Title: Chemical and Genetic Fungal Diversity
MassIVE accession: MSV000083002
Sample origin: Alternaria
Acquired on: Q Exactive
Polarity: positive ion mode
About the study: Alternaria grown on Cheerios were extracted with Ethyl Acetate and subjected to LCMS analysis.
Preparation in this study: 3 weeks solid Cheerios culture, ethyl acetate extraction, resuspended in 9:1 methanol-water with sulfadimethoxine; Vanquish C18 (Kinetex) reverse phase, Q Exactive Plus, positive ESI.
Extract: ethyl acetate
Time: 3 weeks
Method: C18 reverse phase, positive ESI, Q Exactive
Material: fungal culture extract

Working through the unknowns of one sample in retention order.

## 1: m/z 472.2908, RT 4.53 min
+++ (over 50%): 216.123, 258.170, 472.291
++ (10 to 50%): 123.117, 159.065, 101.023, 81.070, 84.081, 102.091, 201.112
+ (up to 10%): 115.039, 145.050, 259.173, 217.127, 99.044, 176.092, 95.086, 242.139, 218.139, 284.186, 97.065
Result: Ion formula probably C24H42NO8+. A better scan would help confirm this.
Peak formulas, by exact mass: 472.291 = C24H42NO8+ (precursor); 258.170 = C13H24NO4+; 216.123 = C10H18NO4+; 201.112 = C10H17O4+; 159.065 = C7H11O4+; 145.050 = C6H9O4+; 123.117 = C9H15+; 115.039 = C5H7O3+; 102.091 = C5H12NO+; 101.023 = C4H5O3+; 99.044 = C5H7O2+; 84.081 = C5H10N+; 81.070 = C6H9+

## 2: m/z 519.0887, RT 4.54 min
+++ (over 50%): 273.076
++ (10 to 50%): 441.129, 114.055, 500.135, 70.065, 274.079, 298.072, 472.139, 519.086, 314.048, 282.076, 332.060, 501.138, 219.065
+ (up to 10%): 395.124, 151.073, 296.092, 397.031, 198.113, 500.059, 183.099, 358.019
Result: Small ions: 114.055 C5H8NO2+, 70.065 C4H8N+. Commonly read as 70.065 (proline immonium), though other structures fit. Formula candidates: C23H23N2O8S2+ (score 0.13, explains 75%). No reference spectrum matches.

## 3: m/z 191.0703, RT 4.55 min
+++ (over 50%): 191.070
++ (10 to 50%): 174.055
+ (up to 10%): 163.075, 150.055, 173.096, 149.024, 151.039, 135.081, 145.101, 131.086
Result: Ion formula probably C11H11O3+. A better scan would help confirm this.

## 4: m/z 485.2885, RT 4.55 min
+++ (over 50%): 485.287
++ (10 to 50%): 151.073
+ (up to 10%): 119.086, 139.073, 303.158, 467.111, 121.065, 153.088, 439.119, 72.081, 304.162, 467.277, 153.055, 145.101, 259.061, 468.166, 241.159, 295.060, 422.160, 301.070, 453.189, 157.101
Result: Ion formula probably C22H46O9P+. The call may need more than this one scan.

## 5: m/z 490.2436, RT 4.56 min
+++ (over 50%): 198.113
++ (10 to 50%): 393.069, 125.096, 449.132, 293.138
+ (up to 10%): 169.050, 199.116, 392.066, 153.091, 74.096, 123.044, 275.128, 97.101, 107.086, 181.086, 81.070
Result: Likely formula C26H35NO8 ([M+H]+, ion C26H36NO8+).
Peak formulas, by exact mass: 293.138 = C16H21O5+; 275.128 = C16H19O4+; 198.113 = C10H16NO3+; 169.050 = C8H9O4+; 153.091 = C9H13O2+; 125.096 = C8H13O+; 123.044 = C7H7O2+; 97.101 = C7H13+; 74.096 = C4H12N+

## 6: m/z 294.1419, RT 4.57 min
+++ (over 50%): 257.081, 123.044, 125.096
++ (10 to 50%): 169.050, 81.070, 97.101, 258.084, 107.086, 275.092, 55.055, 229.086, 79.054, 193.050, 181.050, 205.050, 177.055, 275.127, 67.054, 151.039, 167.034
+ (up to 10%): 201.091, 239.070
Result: Ion formula probably C16H21O5+. What was isolated is the M+1 isotope of that ion.

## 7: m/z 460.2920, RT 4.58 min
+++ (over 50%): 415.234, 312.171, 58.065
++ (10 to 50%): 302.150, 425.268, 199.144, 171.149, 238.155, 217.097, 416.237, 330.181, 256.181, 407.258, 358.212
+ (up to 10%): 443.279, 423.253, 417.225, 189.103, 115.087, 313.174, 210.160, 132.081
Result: Losses from the precursor: C2H7N to 415.234. Small ions: 171.149 C9H19N2O+, 115.087 C5H11N2O+, 58.065 C3H8N+. Formula candidates: C24H38N5O4+ (score 0.15, explains 76%). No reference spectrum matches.

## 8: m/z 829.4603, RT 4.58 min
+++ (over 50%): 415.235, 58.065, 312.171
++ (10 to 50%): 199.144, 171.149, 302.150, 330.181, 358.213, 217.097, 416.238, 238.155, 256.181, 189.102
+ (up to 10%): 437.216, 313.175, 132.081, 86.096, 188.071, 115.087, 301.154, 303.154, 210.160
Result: Ion formula probably C44H61N8O8+.
Peak formulas, by exact mass: 358.213 = C20H28N3O3+; 330.181 = C18H24N3O3+; 312.171 = C18H22N3O2+; 302.150 = C16H20N3O3+; 256.181 = C16H22N3+; 238.155 = C12H20N3O2+; 217.097 = C12H13N2O2+; 199.144 = C10H19N2O2+; 189.102 = C11H13N2O+; 171.149 = C9H19N2O+; 132.081 = C9H10N+; 86.096 = C5H12N+; 58.065 = C3H8N+
